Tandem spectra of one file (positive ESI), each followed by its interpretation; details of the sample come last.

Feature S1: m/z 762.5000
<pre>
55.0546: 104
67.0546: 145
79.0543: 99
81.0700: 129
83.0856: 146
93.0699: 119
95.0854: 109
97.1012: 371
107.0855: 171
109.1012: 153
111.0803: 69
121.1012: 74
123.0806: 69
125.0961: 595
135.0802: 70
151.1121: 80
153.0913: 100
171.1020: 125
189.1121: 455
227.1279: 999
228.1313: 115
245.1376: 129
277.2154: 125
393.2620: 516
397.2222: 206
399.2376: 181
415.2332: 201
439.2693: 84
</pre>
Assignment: Likely formula C39H68O13 ([M+NH4]+, ion C39H72NO13+). Eluted at 231 s.
Annotated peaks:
- 55.0546 = C4H7+
- 67.0546 = C5H7+
- 79.0543 = C6H7+
- 81.0700 = C6H9+
- 83.0856 = C6H11+
- 93.0699 = C7H9+
- 95.0854 = C7H11+
- 97.1012 = C7H13+
- 107.0855 = C8H11+
- 109.1012 = C8H13+
- 111.0803 = C7H11O+
- 151.1121 = C10H15O+
- 153.0913 = C9H13O2+
- 171.1020 = C9H15O3+
- 189.1121 = C9H17O4+
- 227.1279 = C12H19O4+
- 245.1376 = C12H21O5+
- 277.2154 = C18H29O2+
- 393.2620 = C23H37O5+
- 397.2222 = C21H33O7+
- 399.2376 = C21H35O7+
- 415.2332 = C21H35O8+
- 439.2693 = C24H39O7+

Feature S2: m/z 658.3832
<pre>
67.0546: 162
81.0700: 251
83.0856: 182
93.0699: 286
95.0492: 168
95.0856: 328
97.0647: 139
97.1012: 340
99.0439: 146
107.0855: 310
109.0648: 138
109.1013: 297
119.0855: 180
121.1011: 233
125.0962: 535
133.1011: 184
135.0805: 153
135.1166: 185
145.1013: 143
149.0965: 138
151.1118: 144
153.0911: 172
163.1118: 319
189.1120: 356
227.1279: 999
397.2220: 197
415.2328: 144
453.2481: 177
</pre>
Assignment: Best ion formula, uncertain: C33H56NO12+. This scan alone may not settle the call. Eluted at 231 s.
Annotated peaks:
- 67.0546 = C5H7+
- 81.0700 = C6H9+
- 83.0856 = C6H11+
- 93.0699 = C7H9+
- 95.0492 = C6H7O+
- 95.0856 = C7H11+
- 97.0647 = C6H9O+
- 97.1012 = C7H13+
- 99.0439 = C5H7O2+
- 107.0855 = C8H11+
- 109.0648 = C7H9O+
- 109.1013 = C8H13+
- 119.0855 = C9H11+
- 135.1166 = C10H15+
- 145.1013 = C11H13+
- 149.0965 = C10H13O+
- 151.1118 = C10H15O+
- 153.0911 = C9H13O2+
- 163.1118 = C11H15O+
- 189.1120 = C9H17O4+
- 227.1279 = C12H19O4+
- 397.2220 = C21H33O7+
- 415.2328 = C21H35O8+
- 453.2481 = C24H37O8+

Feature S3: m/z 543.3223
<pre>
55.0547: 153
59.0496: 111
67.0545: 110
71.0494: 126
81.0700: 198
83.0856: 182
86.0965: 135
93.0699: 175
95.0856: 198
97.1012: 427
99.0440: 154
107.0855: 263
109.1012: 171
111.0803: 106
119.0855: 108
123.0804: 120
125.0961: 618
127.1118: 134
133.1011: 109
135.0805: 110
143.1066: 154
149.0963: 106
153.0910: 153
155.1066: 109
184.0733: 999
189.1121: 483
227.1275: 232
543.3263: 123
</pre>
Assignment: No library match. No confident formula. Small ions: 119.0855 C9H11+, 109.1012 C8H13+, 107.0855 C8H11+, 97.1012 C7H13+, 95.0856 C7H11+, 93.0699 C7H9+, 86.0965 C5H12N+, 83.0856 C6H11+, 81.0700 C6H9+, 67.0545 C5H7+, 59.0496 C3H7O+, 55.0547 C4H7+. Eluted at 231 s.

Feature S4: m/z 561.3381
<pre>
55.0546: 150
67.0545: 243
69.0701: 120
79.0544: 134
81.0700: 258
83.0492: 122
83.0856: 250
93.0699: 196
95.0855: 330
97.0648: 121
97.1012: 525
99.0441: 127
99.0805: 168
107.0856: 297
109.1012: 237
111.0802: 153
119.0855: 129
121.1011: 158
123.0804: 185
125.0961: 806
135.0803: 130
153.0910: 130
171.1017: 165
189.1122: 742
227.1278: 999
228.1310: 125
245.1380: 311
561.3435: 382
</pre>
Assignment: Best ion formula, uncertain: C30H50NaO8+. This ion alone may not settle the call. Eluted at 230 s.
Annotated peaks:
- 55.0546 = C4H7+
- 67.0545 = C5H7+
- 69.0701 = C5H9+
- 79.0544 = C6H7+
- 81.0700 = C6H9+
- 83.0492 = C5H7O+
- 83.0856 = C6H11+
- 93.0699 = C7H9+
- 95.0855 = C7H11+
- 97.0648 = C6H9O+
- 97.1012 = C7H13+
- 99.0441 = C5H7O2+
- 99.0805 = C6H11O+
- 107.0856 = C8H11+
- 109.1012 = C8H13+
- 111.0802 = C7H11O+
- 119.0855 = C9H11+
- 153.0910 = C9H13O2+
- 171.1017 = C9H15O3+
- 189.1122 = C9H17O4+
- 227.1278 = C12H19O4+
- 245.1380 = C12H21O5+
- 561.3435 = C30H50NaO8+ (precursor)

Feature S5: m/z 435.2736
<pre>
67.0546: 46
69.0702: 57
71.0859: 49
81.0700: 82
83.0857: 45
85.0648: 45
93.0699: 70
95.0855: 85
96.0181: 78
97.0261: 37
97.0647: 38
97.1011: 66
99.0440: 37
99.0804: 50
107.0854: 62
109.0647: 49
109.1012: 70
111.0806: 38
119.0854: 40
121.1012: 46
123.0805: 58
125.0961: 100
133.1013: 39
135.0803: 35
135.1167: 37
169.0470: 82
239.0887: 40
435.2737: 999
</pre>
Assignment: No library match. No confident formula. Small ions: 135.1167 C10H15+, 119.0854 C9H11+, 109.1012 C8H13+, 107.0854 C8H11+, 97.1011 C7H13+, 96.0181 C3H2N3O+, 95.0855 C7H11+, 93.0699 C7H9+, 83.0857 C6H11+, 81.0700 C6H9+, 71.0859 C5H11+, 69.0702 C5H9+, 67.0546 C5H7+. Eluted at 231 s.

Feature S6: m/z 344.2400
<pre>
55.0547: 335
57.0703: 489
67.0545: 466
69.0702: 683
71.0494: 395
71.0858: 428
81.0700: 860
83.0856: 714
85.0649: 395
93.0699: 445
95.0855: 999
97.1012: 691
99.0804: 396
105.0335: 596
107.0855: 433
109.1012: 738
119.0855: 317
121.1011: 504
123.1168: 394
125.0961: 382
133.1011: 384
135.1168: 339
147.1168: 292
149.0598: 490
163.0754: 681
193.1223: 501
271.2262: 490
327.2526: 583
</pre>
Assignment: Best ion formula, uncertain: C18H34NO5+. This ion alone may not settle the call. Eluted at 230 s.
Annotated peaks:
- 55.0547 = C4H7+
- 57.0703 = C4H9+
- 67.0545 = C5H7+
- 69.0702 = C5H9+
- 71.0494 = C4H7O+
- 71.0858 = C5H11+
- 81.0700 = C6H9+
- 83.0856 = C6H11+
- 85.0649 = C5H9O+
- 93.0699 = C7H9+
- 95.0855 = C7H11+
- 97.1012 = C7H13+
- 99.0804 = C6H11O+
- 105.0335 = C7H5O+
- 107.0855 = C8H11+
- 109.1012 = C8H13+
- 119.0855 = C9H11+
- 123.1168 = C9H15+
- 135.1168 = C10H15+
- 147.1168 = C11H15+
- 149.0598 = C9H9O2+
- 163.0754 = C10H11O2+
- 271.2262 = C16H31O3+ (C2H3NO2 lost)

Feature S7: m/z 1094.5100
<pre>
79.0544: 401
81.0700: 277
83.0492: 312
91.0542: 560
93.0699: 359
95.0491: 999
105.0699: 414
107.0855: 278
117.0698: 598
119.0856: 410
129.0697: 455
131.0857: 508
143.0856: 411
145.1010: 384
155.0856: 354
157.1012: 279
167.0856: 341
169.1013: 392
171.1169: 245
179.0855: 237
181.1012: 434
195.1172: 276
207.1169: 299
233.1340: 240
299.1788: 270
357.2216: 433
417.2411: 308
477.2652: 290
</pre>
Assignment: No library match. No confident formula. Small ions: 171.1169 C13H15+, 169.1013 C13H13+, 157.1012 C12H13+, 155.0856 C12H11+, 145.1010 C11H13+, 143.0856 C11H11+, 131.0857 C10H11+, 129.0697 C10H9+, 119.0856 C9H11+, 117.0698 C9H9+, 107.0855 C8H11+, 105.0699 C8H9+, 93.0699 C7H9+, 91.0542 C7H7+, 81.0700 C6H9+, 79.0544 C6H7+. Often a marker: 91.0542 (benzyl or tropylium); isomers are possible. Eluted at 232 s.

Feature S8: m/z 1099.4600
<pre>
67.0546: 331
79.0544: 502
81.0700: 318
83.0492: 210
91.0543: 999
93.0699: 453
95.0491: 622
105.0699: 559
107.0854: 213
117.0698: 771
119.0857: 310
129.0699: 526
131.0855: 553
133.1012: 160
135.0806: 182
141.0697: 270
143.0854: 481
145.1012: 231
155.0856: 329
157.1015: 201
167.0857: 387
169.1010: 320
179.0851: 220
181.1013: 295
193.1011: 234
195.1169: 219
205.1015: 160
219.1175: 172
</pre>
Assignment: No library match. No confident formula. Small ions: 169.1010 C13H13+, 157.1015 C12H13+, 155.0856 C12H11+, 145.1012 C11H13+, 143.0854 C11H11+, 141.0697 C11H9+, 131.0855 C10H11+, 129.0699 C10H9+, 119.0857 C9H11+, 117.0698 C9H9+, 107.0854 C8H11+, 105.0699 C8H9+, 93.0699 C7H9+, 91.0543 C7H7+, 81.0700 C6H9+, 79.0544 C6H7+, 67.0546 C5H7+. Often a marker: 91.0543 (benzyl or tropylium); isomers are possible. Eluted at 229 s.

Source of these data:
Source: Homo sapiens
Acquired on: Q Exactive
Time: day 6
Extract: ethanol-water (9:1)
Material: oral cavity swab
Method: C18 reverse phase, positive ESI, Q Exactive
